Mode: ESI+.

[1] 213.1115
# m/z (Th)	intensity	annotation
107.085	6.4	C8H11+
109.101	2.3
111.080	2.1
125.096	100.0	C8H13O+ (C3H4O3 lost)
135.080	2.8
149.096	3.2
153.091	60.9	C9H13O2+ (C2H4O2 lost)
167.106	2.1
195.102	2.5
213.112	23.2	precursor
Which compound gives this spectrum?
Best ion formula, uncertain: C11H17O4+. This spectrum alone may not be enough to confirm it. RT 2.8 min.

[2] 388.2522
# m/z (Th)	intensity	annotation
133.085	100.0	C6H13O3+
177.111	28.9	C8H17O4+
187.096	2.0
221.138	4.5
283.174	3.1
327.201	4.0	C14H31O8+ (C2H7NO lost)
371.226	19.4	C16H35O9+ (NH3 lost)
Identity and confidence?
Likely Octaethylene glycol, OCCOCCOCCOCCOCCOCCOCCOCCO or a close isomer (C16H34O9, [M+NH4]+). Class: Organooxygen compounds. RT 2.9 min.
Candidates for C16H34O9 [M+NH4]+, with the chance of each: 0.46 Octaethylene glycol, OCCOCCOCCOCCOCCOCCOCCOCCO | 0.54 other

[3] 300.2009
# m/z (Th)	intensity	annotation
95.085	5.8	C7H11+
97.064	5.7	C6H9O+
99.043	10.2	C5H7O2+
106.881	5.1
109.065	5.7	C7H9O+
109.101	6.9	C8H13+
111.044	7.5	C6H7O2+
113.059	7.1	C6H9O2+
114.054	11.8
114.090	4.8
123.080	13.9	C8H11O+
124.995	4.7
125.060	5.0	C7H9O2+
132.065	6.4
133.085	100.0	C6H13O3+
137.095	7.8	C9H13O+
141.090	5.0	C8H13O2+
154.086	5.7	C8H12NO2+
165.089	8.1
177.111	27.7
179.105	7.3
193.209	3.9
212.128	5.0	C11H18NO3+ (CH12O4 lost)
225.229	4.0
237.111	7.8
239.148	8.4	C10H23O6+ (C2H7NO lost)
254.182	6.6
265.107	7.0
282.129	5.2
283.115	9.2
283.172	61.0
283.202	5.6
293.706	4.6
300.201	17.7	precursor
Which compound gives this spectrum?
[M+NH4]+ of C12H26O7; best candidate, uncertain: Hexaethylene glycol, OCCOCCOCCOCCOCCOCCO. RT 3.0 min.
Candidates for C12H26O7 [M+NH4]+, with the chance of each: 0.58 Hexaethylene glycol, OCCOCCOCCOCCOCCOCCO | 0.42 other

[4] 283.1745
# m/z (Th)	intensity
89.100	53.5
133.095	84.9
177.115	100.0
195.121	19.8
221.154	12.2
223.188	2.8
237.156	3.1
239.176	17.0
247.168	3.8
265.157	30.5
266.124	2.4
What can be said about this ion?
Ion formula C12H27O7+; adduct and structure open. A better scan would help confirm this. Some main peaks are unassigned, so the spectrum may be mixed. RT 3.0 min.

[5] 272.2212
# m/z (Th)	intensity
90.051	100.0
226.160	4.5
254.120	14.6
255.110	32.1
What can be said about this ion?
Ion formula C15H30NO3+; adduct and structure open. Some main peaks are unassigned, so the spectrum may be mixed. RT 2.9 min.

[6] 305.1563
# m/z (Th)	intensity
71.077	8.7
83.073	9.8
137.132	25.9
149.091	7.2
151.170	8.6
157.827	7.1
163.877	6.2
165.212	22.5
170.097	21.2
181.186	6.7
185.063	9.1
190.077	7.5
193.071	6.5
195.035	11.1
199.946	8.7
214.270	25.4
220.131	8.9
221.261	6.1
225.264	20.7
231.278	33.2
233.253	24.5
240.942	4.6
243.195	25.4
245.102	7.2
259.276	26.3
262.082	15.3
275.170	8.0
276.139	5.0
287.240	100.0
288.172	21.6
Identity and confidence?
By mass alone: 149.091 C5H13N2O3+, 137.132 C10H17+. RT 3.5 min.

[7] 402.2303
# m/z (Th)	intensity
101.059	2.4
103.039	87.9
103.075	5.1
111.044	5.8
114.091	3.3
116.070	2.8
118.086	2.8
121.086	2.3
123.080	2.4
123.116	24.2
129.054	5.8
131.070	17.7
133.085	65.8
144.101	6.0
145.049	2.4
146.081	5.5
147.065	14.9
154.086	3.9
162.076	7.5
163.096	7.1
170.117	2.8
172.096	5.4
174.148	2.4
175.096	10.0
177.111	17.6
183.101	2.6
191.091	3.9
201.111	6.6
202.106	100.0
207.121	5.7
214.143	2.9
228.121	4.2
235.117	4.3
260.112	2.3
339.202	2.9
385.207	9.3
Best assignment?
By mass alone: 162.076 C6H12NO4+, 146.081 C6H12NO3+, 144.101 C7H14NO2+, 133.085 C6H13O3+, 131.070 C6H11O3+, 129.054 C6H9O3+, 123.116 C9H15+, 111.044 C6H7O2+, 103.075 C5H11O2+, 103.039 C4H7O3+. Commonly read as 133.085 (polyethylene glycol unit), though other structures fit. Candidate ion formulas, none certain: C20H36NO5S+ 0.31; C16H36NO10+ 0.12. RT 2.6 min.

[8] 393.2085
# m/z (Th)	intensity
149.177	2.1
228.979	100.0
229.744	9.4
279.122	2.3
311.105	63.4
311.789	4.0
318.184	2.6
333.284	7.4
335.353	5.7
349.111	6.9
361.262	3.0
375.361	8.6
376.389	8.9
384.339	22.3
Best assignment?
Best ion formula, uncertain: C16H34NaO9+. Another ion of the same compound would help confirm this. Some main peaks are unassigned, so the spectrum may be mixed. RT 3.2 min.

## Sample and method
Organism or sample type: Homo sapiens
Mass spectrometer: LTQ Orbitrap Velos
Material: primary lung fibroblasts
Method: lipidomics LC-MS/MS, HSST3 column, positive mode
Treatment: icMERS-CoV infection
Time: 0 h
Study: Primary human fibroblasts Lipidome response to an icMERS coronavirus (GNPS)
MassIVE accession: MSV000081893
